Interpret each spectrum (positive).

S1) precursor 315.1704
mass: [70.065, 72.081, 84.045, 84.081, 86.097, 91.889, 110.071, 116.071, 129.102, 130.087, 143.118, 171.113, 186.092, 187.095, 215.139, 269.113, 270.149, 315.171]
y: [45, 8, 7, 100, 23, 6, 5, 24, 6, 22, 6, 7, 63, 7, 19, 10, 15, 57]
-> Best ion formula, uncertain: C18H23N2O3+. This spectrum alone may not be enough to confirm it. Estimated probability 0.65. RT 0.5 min.
Peaks:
70.065 C4H8N+
72.081 C4H10N+
84.045 C4H6NO+
84.081 C5H10N+
86.097 C5H12N+
116.071 C5H10NO2+
129.102 C6H13N2O+
130.087 C6H12NO2+
143.118 C7H15N2O+
171.113 C8H15N2O2+
186.092 C12H12NO+
215.139 C10H19N2O3+
270.149 C17H20NO2+ (CH3NO lost)
315.171 precursor

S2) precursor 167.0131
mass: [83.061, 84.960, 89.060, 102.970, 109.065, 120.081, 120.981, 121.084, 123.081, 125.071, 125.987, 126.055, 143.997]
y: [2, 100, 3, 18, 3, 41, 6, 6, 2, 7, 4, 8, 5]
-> Probably not a sample metabolite as such: calcium adduct ion, CaC5H7N2O2+. Estimated probability 0.86. RT 0.7 min.

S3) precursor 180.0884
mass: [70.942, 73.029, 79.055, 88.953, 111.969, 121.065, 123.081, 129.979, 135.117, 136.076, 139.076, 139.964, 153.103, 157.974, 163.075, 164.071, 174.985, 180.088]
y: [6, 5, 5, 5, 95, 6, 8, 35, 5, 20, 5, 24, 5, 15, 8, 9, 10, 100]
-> Best ion formula, uncertain: C7H10N5O+. This spectrum alone may not be enough to confirm it. Much of the strong signal is not assigned to this ion. RT 0.6 min.

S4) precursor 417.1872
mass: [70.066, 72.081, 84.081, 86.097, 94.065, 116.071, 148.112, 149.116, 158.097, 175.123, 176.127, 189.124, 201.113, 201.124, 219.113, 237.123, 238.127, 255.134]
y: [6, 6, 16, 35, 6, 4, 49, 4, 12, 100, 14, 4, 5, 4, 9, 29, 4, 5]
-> Losses from the precursor: C6H12O6 to 237.123. Low-mass fragments fit 158.097 C11H12N+, 148.112 C10H14N+, 94.065 C6H8N+, 86.097 C5H12N+, 84.081 C5H10N+, 72.081 C4H10N+, 70.066 C4H8N+. Possible markers: 86.097 (leucine or isoleucine immonium), 84.081 (lysine or pipecolate immonium). Formula candidates: C18H29N2O9+ (score 0.48, explains 89%). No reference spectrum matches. RT 0.6 min.

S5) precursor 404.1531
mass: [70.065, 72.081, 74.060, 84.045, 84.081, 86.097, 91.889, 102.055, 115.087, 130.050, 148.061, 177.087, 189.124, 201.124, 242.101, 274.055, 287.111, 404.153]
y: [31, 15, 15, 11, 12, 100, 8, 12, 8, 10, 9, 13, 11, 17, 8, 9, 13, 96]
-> Tentatively CC(C)(COC1OC(CO)C(O)C(O)C1O)C(O)C(=O)NCCC(=O)O or a related isomer (C15H27NO10, [M+Na]+). Likely class: Fatty Acyls. Another ion of the same compound would help confirm this. Estimated probability 0.55. RT 0.6 min.
Peaks:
70.065 C4H8N+
72.081 C4H10N+
74.060 C3H8NO+
84.045 C4H6NO+
84.081 C5H10N+
86.097 C5H12N+
102.055 C4H8NO2+
130.050 C5H8NO3+
148.061 C5H10NO4+
242.101 C9H17NNaO5+
287.111 C11H20NaO7+
404.153 precursor

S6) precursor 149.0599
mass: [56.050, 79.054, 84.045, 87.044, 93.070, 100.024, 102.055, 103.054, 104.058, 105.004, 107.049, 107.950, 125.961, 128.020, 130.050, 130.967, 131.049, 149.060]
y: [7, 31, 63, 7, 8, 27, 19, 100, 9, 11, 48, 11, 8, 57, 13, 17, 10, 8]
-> Ion C9H9O2+, likely [M+H]+ of C9H8O2; structure open. Much of the strong signal is not assigned to this ion. RT 0.5 min.

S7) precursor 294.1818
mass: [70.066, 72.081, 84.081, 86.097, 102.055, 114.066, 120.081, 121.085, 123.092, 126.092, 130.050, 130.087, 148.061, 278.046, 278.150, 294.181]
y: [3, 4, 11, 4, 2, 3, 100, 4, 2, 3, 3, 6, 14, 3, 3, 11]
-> Best ion formula, uncertain: C15H24N3O3+. Likely class: Carboxylic acids and derivatives. Estimated probability 0.66. RT 0.6 min.
Ranked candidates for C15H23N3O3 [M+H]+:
0.41 phenylalanyllysine, NCCCCC(NC(=O)C(N)Cc1ccccc1)C(=O)O
0.59 none of these
Peaks:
84.081 C5H10N+
120.081 C8H10N+
130.087 C6H12NO2+
294.181 precursor

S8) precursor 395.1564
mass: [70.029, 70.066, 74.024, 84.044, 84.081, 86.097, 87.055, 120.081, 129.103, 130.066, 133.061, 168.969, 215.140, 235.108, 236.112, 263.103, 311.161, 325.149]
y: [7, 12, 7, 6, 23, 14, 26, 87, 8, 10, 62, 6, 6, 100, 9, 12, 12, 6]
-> Tentatively Asp-Phe-Asn, NC(=O)CC(NC(=O)C(Cc1ccccc1)NC(=O)C(N)CC(=O)O)C(=O)O or a related isomer (C17H22N4O7, [M+H]+). Likely class: Polypeptides. Estimated probability 0.52. RT 0.7 min.
Ranked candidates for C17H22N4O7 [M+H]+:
0.52 Asp-Phe-Asn, NC(=O)CC(NC(=O)C(Cc1ccccc1)NC(=O)C(N)CC(=O)O)C(=O)O
0.48 none of these
Peaks:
70.029 C3H4NO+
70.066 C4H8N+
74.024 C2H4NO2+
84.044 C4H6NO+
84.081 C5H10N+
86.097 C5H12N+
87.055 C3H7N2O+
120.081 C8H10N+
129.103 C6H13N2O+
130.066 C9H8N+
133.061 C4H9N2O3+
215.140 C10H19N2O3+
235.108 C12H15N2O3+
263.103 C13H15N2O4+
311.161 C15H23N2O5+ (C2N2O2 lost)

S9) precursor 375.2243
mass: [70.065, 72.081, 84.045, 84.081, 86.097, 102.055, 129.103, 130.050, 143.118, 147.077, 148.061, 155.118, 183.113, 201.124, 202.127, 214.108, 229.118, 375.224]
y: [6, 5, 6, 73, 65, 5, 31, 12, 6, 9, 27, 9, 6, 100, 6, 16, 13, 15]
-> Tentatively Lys-Ile-Asp, CCC(C)C(NC(=O)C(N)CCCCN)C(=O)NC(CC(=O)O)C(=O)O or a related isomer (C16H30N4O6, [M+H]+). Estimated probability 0.52. RT 0.6 min.
Peaks:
70.065 C4H8N+
72.081 C4H10N+
84.045 C4H6NO+
84.081 C5H10N+
86.097 C5H12N+
102.055 C4H8NO2+
129.103 C6H13N2O+
130.050 C5H8NO3+
143.118 C7H15N2O+
147.077 C5H11N2O3+
148.061 C5H10NO4+
155.118 C8H15N2O+
183.113 C9H15N2O2+
201.124 C9H17N2O3+
214.108 C10H16NO4+
229.118 C10H17N2O4+
375.224 precursor

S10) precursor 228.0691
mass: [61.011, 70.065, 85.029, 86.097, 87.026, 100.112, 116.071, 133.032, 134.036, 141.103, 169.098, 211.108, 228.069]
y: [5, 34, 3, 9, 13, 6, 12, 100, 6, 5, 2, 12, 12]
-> Best ion formula, uncertain: C10H14NO3S+. Another ion of the same compound would help confirm this. Estimated probability 0.70. RT 0.7 min.
Peaks:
61.011 C2H5S+
70.065 C4H8N+
87.026 C4H7S+
116.071 C5H10NO2+
133.032 C5H9O2S+ (C5H5NO lost)
228.069 precursor

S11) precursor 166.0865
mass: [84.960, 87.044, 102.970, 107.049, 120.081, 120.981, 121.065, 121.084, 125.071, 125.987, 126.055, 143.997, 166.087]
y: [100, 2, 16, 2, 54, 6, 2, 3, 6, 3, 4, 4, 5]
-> Composition C9H12NO2+; not identified further. Much of the strong signal is not assigned to this ion. RT 0.7 min.

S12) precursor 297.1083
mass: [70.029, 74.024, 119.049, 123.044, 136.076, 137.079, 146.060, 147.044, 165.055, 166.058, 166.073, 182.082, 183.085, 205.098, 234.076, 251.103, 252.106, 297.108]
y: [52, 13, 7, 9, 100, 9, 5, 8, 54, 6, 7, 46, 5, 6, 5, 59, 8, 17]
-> [M+H]+ of C13H16N2O6; best candidate, uncertain: NC(CC(=O)NC(Cc1ccc(O)cc1)C(=O)O)C(=O)O. Estimated probability 0.62. RT 0.5 min.
Ranked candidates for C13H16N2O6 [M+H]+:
0.62 NC(CC(=O)NC(Cc1ccc(O)cc1)C(=O)O)C(=O)O
0.09 Aspartyltyrosine, NC(CC(=O)O)C(=O)NC(Cc1ccc(O)cc1)C(=O)O
0.29 none of these
Peaks:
70.029 C3H4NO+
74.024 C2H4NO2+
119.049 C8H7O+
123.044 C7H7O2+
136.076 C8H10NO+
146.060 C9H8NO+
147.044 C9H7O2+
165.055 C9H9O3+
182.082 C9H12NO3+
205.098 C11H13N2O2+ (C2H4O4 lost)
234.076 C12H12NO4+ (CH5NO2 lost)
251.103 C12H15N2O4+ (CH2O2 lost)
297.108 precursor

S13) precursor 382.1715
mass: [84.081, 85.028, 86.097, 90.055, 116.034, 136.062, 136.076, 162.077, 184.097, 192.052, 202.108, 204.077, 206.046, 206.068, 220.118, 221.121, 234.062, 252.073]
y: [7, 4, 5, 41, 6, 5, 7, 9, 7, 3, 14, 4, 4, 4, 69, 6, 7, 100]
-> Tentatively CC(C)(COC1OC(CO)C(O)C(O)C1O)C(O)C(=O)NCCC(=O)O or a related isomer (C15H27NO10, [M+H]+). Likely class: Fatty Acyls. Estimated probability 0.57. RT 0.6 min.
Peaks:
84.081 C5H10N+
86.097 C5H12N+
90.055 C3H8NO2+
116.034 C4H6NO3+
136.076 C8H10NO+
184.097 C9H14NO3+
202.108 C9H16NO4+
220.118 C9H18NO5+
234.062 C8H12NO7+
252.073 C8H14NO8+

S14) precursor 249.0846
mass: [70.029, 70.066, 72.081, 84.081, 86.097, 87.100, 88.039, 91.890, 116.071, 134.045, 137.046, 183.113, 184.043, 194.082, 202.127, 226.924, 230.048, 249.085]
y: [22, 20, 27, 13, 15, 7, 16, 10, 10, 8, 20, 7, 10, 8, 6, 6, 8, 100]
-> Tentatively Cyclo(Pro-Glu), O=C(O)CCC1NC(=O)C2CCCN2C1=O or a related isomer (C10H14N2O4, [M+Na]+). Likely class: Carboxylic acids and derivatives. Another ion of the same compound would help confirm this. Estimated probability 0.58. RT 0.6 min.
Peaks:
70.029 C3H4NO+
70.066 C4H8N+
72.081 C4H10N+
84.081 C5H10N+
86.097 C5H12N+
88.039 C3H6NO2+
116.071 C5H10NO2+
134.045 C4H8NO4+
137.046 C7H7NO2+•
194.082 C10H12NO3+ (H2NNaO lost)
249.085 precursor

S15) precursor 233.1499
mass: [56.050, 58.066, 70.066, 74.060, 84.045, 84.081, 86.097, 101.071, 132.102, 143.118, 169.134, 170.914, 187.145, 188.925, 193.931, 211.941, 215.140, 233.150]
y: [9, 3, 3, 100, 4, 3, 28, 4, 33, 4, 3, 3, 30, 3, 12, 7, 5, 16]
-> Ion C10H21N2O4+, likely [M+H]+ of C10H20N2O4; structure open. Likely class: Carboxylic acids and derivatives. Estimated probability 0.97. RT 0.6 min.
Ranked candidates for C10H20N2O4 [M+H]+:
0.30 Threonylleucine, CC(C)CC(NC(=O)C(N)C(C)O)C(=O)O
0.10 Thr-Ile, CCC(C)C(NC(=O)C(N)C(C)O)C(=O)O
0.60 none of these
Peaks:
56.050 C3H6N+
74.060 C3H8NO+
84.045 C4H6NO+
86.097 C5H12N+
101.071 C4H9N2O+
132.102 C6H14NO2+
187.145 C9H19N2O2+ (CH2O2 lost)
215.140 C10H19N2O3+ (H2O lost)
233.150 precursor

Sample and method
Sample origin: Mus musculus
Acquired on: Q Exactive
Preparation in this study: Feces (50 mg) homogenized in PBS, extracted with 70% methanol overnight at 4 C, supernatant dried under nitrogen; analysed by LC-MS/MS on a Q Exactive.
Treatment: mono-colonized with Clostridium perfringes
Material: feces
Project: Mono-Colonized GF Reporter Mice
